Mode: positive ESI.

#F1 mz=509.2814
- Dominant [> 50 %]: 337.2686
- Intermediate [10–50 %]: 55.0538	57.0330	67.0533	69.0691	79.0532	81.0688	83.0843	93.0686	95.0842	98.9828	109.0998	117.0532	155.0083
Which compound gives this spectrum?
By mass alone: 69.0691 C5H9+, 67.0533 C5H7+, 57.0330 C3H5O+, 55.0538 C4H7+. tR 7.0 min.

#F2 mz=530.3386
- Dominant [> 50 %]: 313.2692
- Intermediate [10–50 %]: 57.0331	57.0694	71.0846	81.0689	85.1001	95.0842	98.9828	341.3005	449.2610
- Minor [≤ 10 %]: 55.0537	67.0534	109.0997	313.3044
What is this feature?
By mass alone: 71.0846 C5H11+, 67.0534 C5H7+, 57.0694 C4H9+, 57.0331 C3H5O+, 55.0537 C4H7+. tR 7.4 min.

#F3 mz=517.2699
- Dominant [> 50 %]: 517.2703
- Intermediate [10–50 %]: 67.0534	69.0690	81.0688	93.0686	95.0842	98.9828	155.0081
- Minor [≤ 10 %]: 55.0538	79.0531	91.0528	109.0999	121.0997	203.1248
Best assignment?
By mass alone: 69.0690 C5H9+, 67.0534 C5H7+, 55.0538 C4H7+. tR 7.5 min.

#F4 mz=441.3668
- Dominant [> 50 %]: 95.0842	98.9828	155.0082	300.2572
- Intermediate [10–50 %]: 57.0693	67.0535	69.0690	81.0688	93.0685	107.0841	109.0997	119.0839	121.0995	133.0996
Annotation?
By mass alone: 69.0690 C5H9+, 67.0535 C5H7+, 57.0693 C4H9+. tR 7.7 min.

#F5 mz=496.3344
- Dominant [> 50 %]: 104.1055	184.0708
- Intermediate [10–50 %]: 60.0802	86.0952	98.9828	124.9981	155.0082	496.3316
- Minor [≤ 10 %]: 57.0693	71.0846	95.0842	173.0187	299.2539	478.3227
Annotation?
By mass alone: 71.0846 C5H11+, 60.0802 C3H10N+, 57.0693 C4H9+. tR 7.9 min.

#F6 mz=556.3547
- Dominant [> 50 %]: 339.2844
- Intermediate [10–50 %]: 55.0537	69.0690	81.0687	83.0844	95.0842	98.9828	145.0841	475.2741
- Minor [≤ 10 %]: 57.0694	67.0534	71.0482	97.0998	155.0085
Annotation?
By mass alone: 69.0690 C5H9+, 67.0534 C5H7+, 57.0694 C4H9+, 55.0537 C4H7+. tR 7.9 min.

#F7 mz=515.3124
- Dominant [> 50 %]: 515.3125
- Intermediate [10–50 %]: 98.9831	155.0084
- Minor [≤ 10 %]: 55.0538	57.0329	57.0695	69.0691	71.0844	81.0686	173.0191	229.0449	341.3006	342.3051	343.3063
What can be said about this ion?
By mass alone: 69.0691 C5H9+, 57.0695 C4H9+, 57.0329 C3H5O+, 55.0538 C4H7+. tR 7.9 min.

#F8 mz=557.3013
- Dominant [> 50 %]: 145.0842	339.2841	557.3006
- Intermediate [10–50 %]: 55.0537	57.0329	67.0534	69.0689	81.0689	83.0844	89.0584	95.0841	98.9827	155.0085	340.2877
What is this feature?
By mass alone: 69.0689 C5H9+, 67.0534 C5H7+, 57.0329 C3H5O+, 55.0537 C4H7+. tR 8.0 min.

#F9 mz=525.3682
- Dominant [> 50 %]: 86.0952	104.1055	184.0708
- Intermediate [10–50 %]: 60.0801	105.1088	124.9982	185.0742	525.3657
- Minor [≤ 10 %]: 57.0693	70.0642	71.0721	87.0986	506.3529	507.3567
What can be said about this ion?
By mass alone: 70.0642 C4H8N+, 60.0801 C3H10N+, 57.0693 C4H9+. tR 8.2 min.

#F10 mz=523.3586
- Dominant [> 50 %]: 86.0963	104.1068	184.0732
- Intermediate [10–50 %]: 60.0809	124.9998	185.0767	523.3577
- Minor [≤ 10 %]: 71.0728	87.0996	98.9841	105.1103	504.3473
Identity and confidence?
The ion is C26H53NO7P+. The selected precursor is its M+1 isotope peak. tR 8.2 min.

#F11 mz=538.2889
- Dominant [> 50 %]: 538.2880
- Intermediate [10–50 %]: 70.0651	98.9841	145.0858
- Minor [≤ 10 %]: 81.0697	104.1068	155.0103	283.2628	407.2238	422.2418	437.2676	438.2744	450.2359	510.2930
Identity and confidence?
Mass differences fit CO to 510.2930. By mass alone: 145.0858 C7H13O3+, 104.1068 C5H14NO+, 81.0697 C6H9+, 70.0651 C4H8N+. Commonly read as 104.1068 (choline), 70.0651 (proline immonium), though other structures fit. Tentative formulas, best first: C26H46NNaO7P+, score 0.10. tR 8.9 min.

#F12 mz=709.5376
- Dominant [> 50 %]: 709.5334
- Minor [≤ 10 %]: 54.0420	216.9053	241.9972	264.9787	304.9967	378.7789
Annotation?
Best ion formula, uncertain: C40H78KO7+. This ion alone may not settle the call. tR 8.9 min.

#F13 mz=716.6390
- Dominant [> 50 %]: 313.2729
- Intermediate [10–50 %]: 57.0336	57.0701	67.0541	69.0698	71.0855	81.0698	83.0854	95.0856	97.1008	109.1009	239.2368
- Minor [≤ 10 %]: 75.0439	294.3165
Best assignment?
Tentative formulas, best first: C42H86NO7+, score 0.87. Under C42H86NO7+: fragment formulas: 313.2729 C19H37O3+, 294.3165 C20H40N+, 239.2368 C16H31O+, 109.1009 C8H13+, 97.1008 C7H13+, 95.0856 C7H11+, 83.0854 C6H11+, 81.0698 C6H9+, 75.0439 C3H7O2+, 71.0855 C5H11+, 69.0698 C5H9+, 67.0541 C5H7+, 57.0701 C4H9+, 57.0336 C3H5O+. tR 9.0 min.

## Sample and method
Organism or sample type: Mus musculus
MS platform: Q Exactive
Study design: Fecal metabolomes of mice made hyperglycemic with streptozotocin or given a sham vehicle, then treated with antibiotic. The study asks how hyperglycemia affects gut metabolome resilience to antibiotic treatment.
Material: feces
Strain: C57BL/6J
Method: Q Exactive
Study: Hyperglycemic Gut Antibiotic Resilience
